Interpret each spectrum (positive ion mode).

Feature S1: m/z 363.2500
STRONG (> 10 %): m/z 87.0806 [C5H11O+],90.9767,91.0543 [C7H7+],117.0700 [C9H9+],119.0857 [C9H11+],133.1013 [C10H13+],158.9642,161.0963 [C11H13O+],183.1167 [C14H15+ (loss of C6H21NaO4)],363.2519 [C20H36NaO4+ precursor]
-> C20H36NaO4+; most likely C20H36O4 as [M+Na]+. No structure assigned. A better scan would help confirm this. (p = 0.70). Observed at 640 s.

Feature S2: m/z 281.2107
STRONG (> 10 %): m/z 81.0337 [C5H5O+],85.1013 [C6H13+ (loss of C11H16O3)],95.0856 [C7H11+ (loss of C10H18O3)],113.0962 [C7H13O+ (loss of C10H16O2)],115.0391 [C5H7O3+ (loss of C12H22)],123.0806 [C8H11O+ (loss of C9H18O2)],133.1012 [C10H13+ (loss of C7H16O3)],151.1119 [C10H15O+ (loss of C7H14O2)],165.1276 [C11H17O+ (loss of C6H12O2)],249.1849 [C16H25O2+ (loss of CH4O)]
-> C17H29O3+; most likely C17H28O3 as [M+H]+. No structure assigned. (p = 0.85). Observed at 638 s.

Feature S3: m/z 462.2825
STRONG (> 10 %): m/z 254.1386 [C13H20NO4+],290.1358 [C14H21NNaO4+ (loss of C10H20O2)],402.2617 [C22H37NNaO4+ (loss of C2H4O2)],462.2829 [C24H41NNaO6+ precursor]
WEAK (≤ 10 %): m/z 163.1118 [C11H15O+],190.1226 [C12H16NO+],207.0629 [C9H12NaO4+],208.1333 [C12H18NO2+],236.1282 [C13H18NO3+],350.1576 [C16H25NNaO6+ (loss of C8H16)]
-> C24H41NNaO6+; most likely C24H41NO6 as [M+Na]+. No structure assigned. (p = 0.85). Observed at 646 s.

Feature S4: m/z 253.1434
STRONG (> 10 %): m/z 119.0856 [C9H11+ (loss of C5H10O4)],121.1013 [C9H13+ (loss of C5H8O4)],133.1013 [C10H13+ (loss of C4H8O4)],137.0597 [C8H9O2+ (loss of C6H12O2)],147.1169 [C11H15+ (loss of C3H6O4)],153.0548 [C8H9O3+ (loss of C6H12O)],165.0549 [C9H9O3+ (loss of C5H12O)],193.1226 [C12H17O2+ (loss of C2H4O2)],197.1332,221.1176 [C13H17O3+ (loss of CH4O)]
-> C14H21O4+; most likely C14H20O4 as [M+H]+. No structure assigned. (p = 0.86). Observed at 593 s.

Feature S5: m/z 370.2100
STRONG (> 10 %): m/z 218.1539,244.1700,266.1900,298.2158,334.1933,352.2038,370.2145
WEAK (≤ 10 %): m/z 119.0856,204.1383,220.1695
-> By mass alone: 119.0856 C9H11+. Observed at 575 s.

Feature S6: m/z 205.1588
STRONG (> 10 %): m/z 113.9638,121.1013 [C9H13+ (loss of C5H8O)],131.0856 [C10H11+ (loss of C4H10O)],131.9744,145.1014 [C11H13+ (loss of C3H8O)],147.1170 [C11H15+ (loss of C3H6O)],159.1170 [C12H15+ (loss of C2H6O)],163.1482 [C12H19+ (loss of C2H2O)],187.1482 [C14H19+ (loss of H2O)],205.1590 [C14H21O+ precursor]
-> Composition C14H21O+; not identified further. (p = 1.00). Observed at 577 s.

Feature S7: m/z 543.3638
STRONG (> 10 %): m/z 174.1276 [C12H16N+],216.1385 [C14H18NO+],234.1491 [C14H20NO2+],244.1331 [C15H18NO2+],262.1437 [C15H20NO3+],280.1541 [C15H22NO4+],294.1696 [C16H24NO4+],312.1801 [C16H26NO5+],322.1649,340.1751 [C17H26NO6+]
-> C28H51N2O8+; most likely C28H47NO8 as [M+NH4]+. No structure assigned. This ion alone may not settle the call. (p = 0.79). Observed at 649 s.

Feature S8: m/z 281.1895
STRONG (> 10 %): m/z 115.0390,119.0856 [C9H11+ (loss of C11H14O)],133.1013 [C10H13+ (loss of C10H12O)],157.1012 [C12H13+ (loss of C8H12O)],171.1169 [C13H15+ (loss of C7H10O)],197.1326 [C15H17+ (loss of C5H8O)],263.1805 [C20H23+ (loss of H2O)],281.1898 [C20H25O+ precursor]
WEAK (≤ 10 %): m/z 207.1170 [C16H15+ (loss of C4H10O)],253.1953 [C19H25+ (loss of CO)]
-> Composition C20H25O+; not identified further. (p = 1.00). Observed at 597 s.

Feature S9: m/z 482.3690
STRONG (> 10 %): m/z 81.0701 [C6H9+],91.0543 [C7H7+],99.0805 [C6H11O+],102.0551,115.0755 [C6H11O2+],117.0699 [C9H9+],117.0911 [C6H13O2+],131.0857 [C10H11+],157.1226 [C9H17O2+],450.2678
-> C24H52NO8+; most likely C24H48O8 as [M+NH4]+. No structure assigned. (p = 0.89). Observed at 582 s.

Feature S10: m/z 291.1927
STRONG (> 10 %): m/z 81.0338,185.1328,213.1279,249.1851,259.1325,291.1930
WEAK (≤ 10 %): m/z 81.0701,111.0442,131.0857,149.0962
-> By mass alone: 111.0442 C6H7O2+, 81.0701 C6H9+, 81.0338 C5H5O+. Observed at 602 s.

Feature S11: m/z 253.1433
STRONG (> 10 %): m/z 95.0856 [C7H11+ (loss of C7H10O4)],109.1012 [C8H13+ (loss of C6H8O4)],133.1013 [C10H13+ (loss of C4H8O4)],147.1169 [C11H15+ (loss of C3H6O4)],149.1329 [C11H17+ (loss of C3H4O4)],165.0550 [C9H9O3+ (loss of C5H12O)],189.1640,193.1225 [C12H17O2+ (loss of C2H4O2)],207.1745,221.1176 [C13H17O3+ (loss of CH4O)]
-> C14H21O4+; most likely C14H20O4 as [M+H]+. No structure assigned. (p = 0.84). Observed at 618 s.

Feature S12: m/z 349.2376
STRONG (> 10 %): m/z 81.0701 [C6H9+],91.0543 [C7H7+],93.0699 [C7H9+],119.0856 [C9H11+],131.0856 [C10H11+],133.1011 [C10H13+],145.1012 [C11H13+],299.1993,313.1778,349.2368 [C21H33O4+ precursor]
-> Composition C21H33O4+; not identified further. (p = 0.99). Observed at 587 s.

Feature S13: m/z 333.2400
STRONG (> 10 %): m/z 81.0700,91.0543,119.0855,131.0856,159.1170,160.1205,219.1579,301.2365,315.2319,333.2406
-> By mass alone: 131.0856 C10H11+, 119.0855 C9H11+, 91.0543 C7H7+, 81.0700 C6H9+. Observed at 645 s.

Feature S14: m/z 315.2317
STRONG (> 10 %): m/z 91.0543 [C7H7+],105.0700 [C8H9+],117.0699 [C9H9+ (loss of C12H22O2)],119.0856 [C9H11+ (loss of C12H20O2)],131.0856 [C10H11+ (loss of C11H20O2)],133.1012 [C10H13+ (loss of C11H18O2)],145.1013 [C11H13+ (loss of C10H18O2)],159.1170 [C12H15+ (loss of C9H16O2)],173.1326 [C13H17+ (loss of C8H14O2)],315.2314 [C21H31O2+ precursor]
-> A weak lead: FA 20:5;O methyl ester, C21H32O3, [M+H-H2O]+. (p = 0.68). Observed at 639 s.

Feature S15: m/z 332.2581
STRONG (> 10 %): m/z 81.0700 [C6H9+],91.0543 [C7H7+],119.0856 [C9H11+],159.1170 [C12H15+ (loss of C9H19NO2)],176.1071 [C11H14NO+ (loss of C10H20O)],192.1384 [C12H18NO+ (loss of C9H16O)],204.1384 [C13H18NO+ (loss of C8H16O)],218.1542 [C14H20NO+ (loss of C7H14O)],240.2686,300.2318 [C20H30NO+ (loss of CH4O)]
-> C21H34NO2+; most likely C21H33NO2 as [M+H]+. No structure assigned. (p = 0.88). Observed at 645 s.

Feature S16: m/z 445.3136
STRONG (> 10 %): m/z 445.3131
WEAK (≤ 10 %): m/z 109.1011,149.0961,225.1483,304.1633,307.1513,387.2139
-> Composition C22H46NaO7+; not identified further. This ion alone may not settle the call. Observed at 621 s.

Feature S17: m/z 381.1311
STRONG (> 10 %): m/z 105.0700 [C8H9+],107.0857 [C8H11+],119.0856 [C9H11+],129.0476,145.0429,363.3200,381.1310 [C20H22NaO6+ precursor]
WEAK (≤ 10 %): m/z 91.0544 [C7H7+],93.0700 [C7H9+],109.1012 [C8H13+]
-> Best ion formula, uncertain: C20H22NaO6+. This ion alone may not settle the call. (p = 0.59). Observed at 598 s.

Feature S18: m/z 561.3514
STRONG (> 10 %): m/z 139.1229 [C8H15N2+],223.1444 [C12H19N2O2+],237.1599 [C13H21N2O2+],283.1649 [C14H23N2O4+],345.2154 [C18H30N2NaO3+],367.2231,389.2050 [C19H30N2NaO5+ (loss of C10H20O2)],479.3481,501.3300 [C27H46N2NaO5+ (loss of C2H4O2)],561.3525 [C29H50N2NaO7+ precursor]
-> C29H50N2NaO7+; most likely C29H50N2O7 as [M+Na]+. No structure assigned. This ion alone may not settle the call. (p = 0.71). Observed at 649 s.

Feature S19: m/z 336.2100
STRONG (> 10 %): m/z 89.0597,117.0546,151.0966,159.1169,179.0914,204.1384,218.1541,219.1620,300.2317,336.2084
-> By mass alone: 159.1169 C12H15+, 117.0546 C5H9O3+, 89.0597 C4H9O2+. Observed at 649 s.

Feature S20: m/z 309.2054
STRONG (> 10 %): m/z 111.0442 [C6H7O2+ (loss of C12H22O2)],137.0598 [C8H9O2+ (loss of C10H20O2)],203.1797 [C15H23+ (loss of C3H6O4)],231.1746 [C16H23O+ (loss of C2H6O3)],249.1850 [C16H25O2+ (loss of C2H4O2)],277.1797 [C17H25O3+ (loss of CH4O)],295.1901 [C17H27O4+ (loss of CH2)]
WEAK (≤ 10 %): m/z 81.0701 [C6H9+],175.1120 [C12H15O+ (loss of C6H14O3)],193.1226 [C12H17O2+ (loss of C6H12O2)]
-> C18H29O4+; most likely C18H28O4 as [M+H]+. No structure assigned. (p = 0.80). Observed at 641 s.

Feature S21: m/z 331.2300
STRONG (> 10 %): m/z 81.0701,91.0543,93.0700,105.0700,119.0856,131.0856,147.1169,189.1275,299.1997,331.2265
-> By mass alone: 131.0856 C10H11+, 119.0856 C9H11+, 105.0700 C8H9+, 93.0700 C7H9+, 91.0543 C7H7+, 81.0701 C6H9+. Observed at 628 s.

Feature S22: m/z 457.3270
STRONG (> 10 %): m/z 162.1279 [C11H16N+],163.1122 [C11H15O+],190.1228 [C12H16NO+],208.1335 [C12H18NO2+],226.1442 [C12H20NO3+],236.1285 [C13H18NO3+],254.1389 [C13H20NO4+],261.1464,268.1546 [C14H22NO4+ (loss of C10H23NO2)],345.1789
-> Best ion formula, uncertain: C24H45N2O6+. This ion alone may not settle the call. (p = 0.66). Observed at 650 s.

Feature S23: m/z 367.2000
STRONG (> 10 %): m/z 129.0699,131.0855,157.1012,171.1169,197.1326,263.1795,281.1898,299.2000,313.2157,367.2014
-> By mass alone: 171.1169 C13H15+, 157.1012 C12H13+, 131.0855 C10H11+, 129.0699 C10H9+. Observed at 622 s.

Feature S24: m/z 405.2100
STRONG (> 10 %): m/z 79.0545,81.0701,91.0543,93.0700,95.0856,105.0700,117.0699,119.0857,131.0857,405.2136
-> Formula candidates: C23H33O4S+, score 0.80. Under C23H33O4S+: main product ions: 131.0857 C10H11+, 119.0857 C9H11+, 117.0699 C9H9+, 105.0700 C8H9+, 95.0856 C7H11+, 93.0700 C7H9+, 91.0543 C7H7+, 81.0701 C6H9+, 79.0545 C6H7+. Observed at 613 s.

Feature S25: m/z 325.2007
STRONG (> 10 %): m/z 209.1173 [C12H17O3+ (loss of C6H12O2)],237.1122 [C13H17O4+ (loss of C5H12O)],269.1381 [C14H21O5+ (loss of C4H8)]
WEAK (≤ 10 %): m/z 111.0440 [C6H7O2+],115.0390,153.0547 [C8H9O3+ (loss of C10H20O2)],181.0495 [C9H9O4+ (loss of C9H20O)],191.1067 [C12H15O2+ (loss of C6H14O3)],293.1743 [C17H25O4+ (loss of CH4O)],325.2009 [C18H29O5+ precursor]
-> C18H29O5+; most likely C18H28O5 as [M+H]+. No structure assigned. (p = 0.84). Observed at 606 s.

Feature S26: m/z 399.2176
STRONG (> 10 %): m/z 159.0088 [C4H8NaO3S+],313.1804 [C15H30NaO3S+ (loss of C4H6O2)],399.2179 [C19H36NaO5S+ precursor]
WEAK (≤ 10 %): m/z 109.0261,263.1981 [C15H28NaO2+ (loss of C4H8O3S)]
-> Best ion formula, uncertain: C19H36NaO5S+. (p = 0.71). Observed at 648 s.

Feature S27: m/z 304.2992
STRONG (> 10 %): m/z 91.0543 [C7H7+],212.2375 [C14H30N+ (loss of C7H8)],304.2996 [C21H38N+ precursor]
-> C21H38N+; most likely C21H38N as [M]+. No structure assigned. Class: Benzene and substituted derivatives. (p = 0.84). Observed at 608 s.
Structure candidates for C21H38N [M]+, most likely first: 30% Benzododecinium, CCCCCCCCCCCC[N+](C)(C)Cc1ccccc1; 5% benzyl-dodecan-2-yl-dimethylazanium, CCCCCCCCCCC(C)[N+](C)(C)Cc1ccccc1; 65% not listed

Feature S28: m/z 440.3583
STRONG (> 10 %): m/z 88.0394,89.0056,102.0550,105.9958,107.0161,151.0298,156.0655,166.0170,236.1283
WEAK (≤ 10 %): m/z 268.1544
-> Best ion formula, uncertain: C22H50NO7+. A better scan would help confirm this. Observed at 622 s.

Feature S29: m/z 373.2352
STRONG (> 10 %): m/z 93.0700 [C7H9+],135.0804 [C9H11O+],373.2363 [C21H34NaO4+ precursor]
WEAK (≤ 10 %): m/z 81.0702 [C6H9+],91.0542 [C7H7+],105.0701 [C8H9+],107.0855 [C8H11+],109.1014 [C8H13+],121.1011 [C9H13+],145.1010 [C11H13+]
-> Best ion formula, uncertain: C21H34NaO4+. (p = 0.87). Observed at 600 s.

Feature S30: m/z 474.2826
STRONG (> 10 %): m/z 362.1579 [C17H25NNaO6+ (loss of C8H16)],414.2620 [C23H37NNaO4+ (loss of C2H4O2)],474.2833 [C25H41NNaO6+ precursor]
WEAK (≤ 10 %): m/z 207.1382 [C13H19O2+],216.0997 [C11H15NNaO2+],219.0632 [C10H12NaO4+],234.1491 [C14H20NO2+],262.1436 [C15H20NO3+],280.1539 [C15H22NO4+ (loss of C10H19NaO2)],302.1359 [C15H21NNaO4+ (loss of C10H20O2)]
-> C25H41NNaO6+; most likely C25H41NO6 as [M+Na]+. No structure assigned. (p = 0.88). Observed at 637 s.

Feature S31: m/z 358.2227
STRONG (> 10 %): m/z 131.0855 [C10H11+],165.0912 [C10H13O2+ (loss of C8H19NO4)],191.1068 [C12H15O2+ (loss of C6H17NO4)],205.1223,211.0966 [C11H15O4+ (loss of C7H17NO2)],235.0967,253.1070,267.1224,271.1176 [C13H19O6+ (loss of C5H13N)],285.1331 [C14H21O6+ (loss of C4H11N)]
-> C18H32NO6+; most likely C18H28O6 as [M+NH4]+. No structure assigned. (p = 0.82). Observed at 602 s.

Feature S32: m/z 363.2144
STRONG (> 10 %): m/z 90.9767,91.0543 [C7H7+],117.0699 [C9H9+],119.0857 [C9H11+],131.0856 [C10H11+],157.1014 [C12H13+],158.9643,161.0963 [C11H13O+],212.9734,363.2142 [C19H32NaO5+ precursor]
-> C19H32NaO5+; most likely C19H32O5 as [M+Na]+. No structure assigned. This ion alone may not settle the call. (p = 0.73). Observed at 640 s.

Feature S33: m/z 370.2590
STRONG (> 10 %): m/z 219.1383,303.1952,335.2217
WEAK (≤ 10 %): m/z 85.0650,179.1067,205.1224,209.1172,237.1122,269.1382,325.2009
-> C20H36NO5+; most likely C20H32O5 as [M+NH4]+. No structure assigned. Much of the strong signal is not assigned to this ion. Observed at 607 s.

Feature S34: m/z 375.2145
STRONG (> 10 %): m/z 203.0703 [C12H11O3+ (loss of C8H21NaO2)],311.1637,343.1908,375.2141 [C20H32NaO5+ precursor]
WEAK (≤ 10 %): m/z 101.0599 [C5H9O2+],105.0700 [C8H9+],151.0392 [C8H7O3+],151.0755 [C9H11O2+],175.0756 [C11H11O2+],177.0546 [C10H9O3+ (loss of C10H23NaO2)]
-> Best ion formula, uncertain: C20H32NaO5+. (p = 0.87). Observed at 641 s.
Structure candidates for C20H32O5 [M+Na]+, most likely first: 24% Thromboxane A2, CCCCCC(O)C=CC1OC2CC(O2)C1CC=CCCCC(=O)O; 8% CC=CC=CCCCCCCCC1(OC)C=CC(CC(=O)OC)OO1; 68% not listed

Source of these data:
Organism: Pseudo-nitzschia delicatissima
MS platform: Q-Exactive
Preparation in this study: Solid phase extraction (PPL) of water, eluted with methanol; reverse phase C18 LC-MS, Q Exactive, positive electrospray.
Extract: unfiltered
Material: culture dissolved organic matter
Study: Pseudonitzschia Metabolomes
